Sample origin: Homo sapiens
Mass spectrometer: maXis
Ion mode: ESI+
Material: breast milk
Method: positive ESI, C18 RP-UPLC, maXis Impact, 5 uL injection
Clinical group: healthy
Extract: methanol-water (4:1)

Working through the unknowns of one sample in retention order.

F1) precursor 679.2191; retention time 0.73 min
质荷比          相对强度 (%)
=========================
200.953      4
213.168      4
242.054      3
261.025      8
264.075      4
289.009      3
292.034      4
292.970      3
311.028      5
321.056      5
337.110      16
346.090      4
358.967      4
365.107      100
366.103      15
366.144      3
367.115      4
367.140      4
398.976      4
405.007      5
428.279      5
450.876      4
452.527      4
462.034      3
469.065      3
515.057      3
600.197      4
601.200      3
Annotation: Best ion formula, uncertain: C30H40NaO16+. (p = 0.65).
Chance of each structure for C30H40O16 [M+Na]+: CC1(OC(=O)C=Cc2ccccc2)CC(O)C2(O)C=COC(OC3OC(CO)C(O)C(OC4OC(CO)C(O)C(O)C4O)C3O)C12 (0.16); other (0.84)
Fragment ions: 261.025 C9H9O9+; 337.110 C11H22NaO10+; 367.140 C18H23O8+; 405.007 C15H10NaO12+

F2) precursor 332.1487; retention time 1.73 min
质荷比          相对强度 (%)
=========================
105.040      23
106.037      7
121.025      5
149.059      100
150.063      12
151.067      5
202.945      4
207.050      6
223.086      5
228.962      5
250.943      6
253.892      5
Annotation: Diethylene glycol dibenzoate, O=C(OCCOCCOC(=O)c1ccccc1)c1ccccc1; C18H18O5, [M+NH4]+. No standard was run. Likely class: Benzene and substituted derivatives. This scan alone may not settle the call. (p = 0.91).
Chance of each structure for C18H18O5 [M+NH4]+: Diethylene glycol dibenzoate, O=C(OCCOCCOC(=O)c1ccccc1)c1ccccc1 (0.91); other (0.09)
Fragment ions: 149.059 C9H9O2+ (piece *CCOC(=O)c1ccccc1)

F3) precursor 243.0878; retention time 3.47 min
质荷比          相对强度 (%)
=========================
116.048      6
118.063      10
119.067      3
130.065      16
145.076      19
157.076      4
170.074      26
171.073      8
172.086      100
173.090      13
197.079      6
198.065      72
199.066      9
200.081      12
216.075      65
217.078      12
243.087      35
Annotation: [M+H]+ of C12H10N4O2, probably lumichrome, Cc1cc2nc3[nH]c(=O)[nH]c(=O)c3nc2cc1C.

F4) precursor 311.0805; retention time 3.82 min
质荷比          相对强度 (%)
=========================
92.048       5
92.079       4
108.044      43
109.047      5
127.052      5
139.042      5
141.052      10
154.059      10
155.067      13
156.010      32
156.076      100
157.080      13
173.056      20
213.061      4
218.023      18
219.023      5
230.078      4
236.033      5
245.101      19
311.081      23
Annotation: [M+H]+ of C12H14N4O4S, probably Sulfadimethoxine, COc1cc(NS(=O)(=O)c2ccc(N)cc2)nc(OC)n1. Likely class: Benzene and substituted derivatives. (p = 0.76).
Chance of each structure for C12H14N4O4S [M+H]+: Sulfadimethoxine, COc1cc(NS(=O)(=O)c2ccc(N)cc2)nc(OC)n1 (0.76); sulphamoprine, COc1cc(OC)nc(NS(=O)(=O)c2ccc(N)cc2)n1 (0.09); Sulfadoxine, COc1ncnc(NS(=O)(=O)c2ccc(N)cc2)c1OC (0.05); other (0.10)
Fragment ions: 108.044 C6H6NO+; 141.052 C5H7N3O2+•; 156.010 C4H4N4OS+•; 156.076 C6H10N3O2+ (piece *Nc1cc(OC)nc(OC)n1); 173.056 C6H9N2O4+ loss of C6H6N2S; 218.023 C6H8N3O4S+ (piece *S(=O)(=O)Nc1cc(OC)nc(OC)n1); 219.023 C10H7N2O2S+ loss of C2H8N2O2; 311.081 precursor

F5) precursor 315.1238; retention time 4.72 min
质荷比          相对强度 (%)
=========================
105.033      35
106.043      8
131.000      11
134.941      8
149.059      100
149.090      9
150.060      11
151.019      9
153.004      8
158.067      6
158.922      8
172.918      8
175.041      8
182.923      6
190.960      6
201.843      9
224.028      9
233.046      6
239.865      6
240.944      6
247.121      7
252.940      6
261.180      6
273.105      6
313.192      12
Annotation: [M+H]+ of C18H18O5, probably Diethylene glycol dibenzoate, O=C(OCCOCCOC(=O)c1ccccc1)c1ccccc1. This scan alone may not settle the call. (p = 0.86).
Chance of each structure for C18H18O5 [M+H]+: Diethylene glycol dibenzoate, O=C(OCCOCCOC(=O)c1ccccc1)c1ccccc1 (0.86); other (0.14)
Fragment ions: 105.033 C7H5O+ benzoyl; 149.059 C9H9O2+ (piece *CCOC(=O)c1ccccc1)

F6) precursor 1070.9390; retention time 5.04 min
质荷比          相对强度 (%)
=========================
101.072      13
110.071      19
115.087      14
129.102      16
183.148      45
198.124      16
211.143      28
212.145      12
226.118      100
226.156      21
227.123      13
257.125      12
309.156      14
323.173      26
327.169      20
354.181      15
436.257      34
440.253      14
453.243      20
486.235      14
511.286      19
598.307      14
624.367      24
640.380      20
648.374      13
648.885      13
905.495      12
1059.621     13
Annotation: By mass alone: 129.102 C6H13N2O+, 115.087 C5H11N2O+, 110.071 C5H8N3+. Possible markers: 110.071 (histidine immonium). Formula: undetermined. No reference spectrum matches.

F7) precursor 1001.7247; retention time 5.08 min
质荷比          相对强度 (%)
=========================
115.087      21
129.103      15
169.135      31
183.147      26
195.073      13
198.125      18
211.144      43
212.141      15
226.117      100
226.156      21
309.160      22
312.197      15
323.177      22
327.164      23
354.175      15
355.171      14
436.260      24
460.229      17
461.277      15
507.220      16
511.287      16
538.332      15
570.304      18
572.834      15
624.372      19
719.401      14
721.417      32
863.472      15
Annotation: By mass alone: 115.087 C5H11N2O+. Formula: undetermined. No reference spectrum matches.

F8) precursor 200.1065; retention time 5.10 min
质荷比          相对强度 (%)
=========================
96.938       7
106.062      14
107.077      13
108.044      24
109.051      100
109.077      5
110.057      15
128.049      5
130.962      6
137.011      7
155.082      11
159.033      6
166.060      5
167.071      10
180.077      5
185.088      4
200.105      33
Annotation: Composition C13H14NO+; not identified further. This scan alone may not settle the call.
